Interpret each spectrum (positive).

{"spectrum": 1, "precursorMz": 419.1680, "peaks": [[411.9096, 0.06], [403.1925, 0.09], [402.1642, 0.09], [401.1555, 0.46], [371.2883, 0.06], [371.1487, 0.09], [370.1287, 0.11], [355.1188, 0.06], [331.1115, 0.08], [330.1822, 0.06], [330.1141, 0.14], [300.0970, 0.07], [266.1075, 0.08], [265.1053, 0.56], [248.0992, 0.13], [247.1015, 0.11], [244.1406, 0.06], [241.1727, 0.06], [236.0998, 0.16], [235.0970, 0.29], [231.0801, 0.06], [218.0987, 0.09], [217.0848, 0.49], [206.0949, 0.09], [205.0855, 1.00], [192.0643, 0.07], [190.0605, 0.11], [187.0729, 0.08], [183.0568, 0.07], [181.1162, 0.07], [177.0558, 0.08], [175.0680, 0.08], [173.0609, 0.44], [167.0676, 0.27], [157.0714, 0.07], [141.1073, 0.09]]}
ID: [M+H]+ of C22H26O8; best candidate, uncertain: syringaresinol, COc1cc(C2OCC3C(c4cc(OC)c(O)c(OC)c4)OCC23)cc(OC)c1O. Class: Furanoid lignans. Eluted at 182 s.
Possible structures for C22H26O8 [M+H]+ (probability): syringaresinol, COc1cc(C2OCC3C(c4cc(OC)c(O)c(OC)c4)OCC23)cc(OC)c1O, p=0.62 | none of these, p=0.38
Annotated peaks: 401.1555 = C22H25O7+ | 371.1487 = C21H23O6+ | 355.1188 = C20H19O6+ | 265.1053 = C14H17O5+ | 235.0970 = C13H15O4+ | 217.0848 = C13H13O3+ | 205.0855 = C12H13O3+ | 177.0558 = C10H9O3+

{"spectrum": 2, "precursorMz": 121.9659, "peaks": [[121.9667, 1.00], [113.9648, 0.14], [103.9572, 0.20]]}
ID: Likely inorganic or metal-containing ion. This scan alone may not settle the call. Eluted at 182 s.

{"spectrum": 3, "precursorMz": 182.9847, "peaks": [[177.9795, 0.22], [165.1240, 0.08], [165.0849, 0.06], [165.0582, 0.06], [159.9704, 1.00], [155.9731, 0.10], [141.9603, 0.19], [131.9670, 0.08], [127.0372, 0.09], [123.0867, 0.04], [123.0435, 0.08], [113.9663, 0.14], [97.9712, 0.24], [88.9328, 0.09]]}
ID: Likely inorganic or metal-containing ion. Eluted at 182 s.

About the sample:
Sample origin: Homo sapiens
MS platform: maXis
Preparation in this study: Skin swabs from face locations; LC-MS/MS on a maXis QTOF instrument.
Treatment: Colgate facial cleanser
Time: day 14, 88 hours after use
Material: facial skin swab
Study: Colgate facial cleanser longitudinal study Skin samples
Keywords: Facial cleanser, skin, temporal
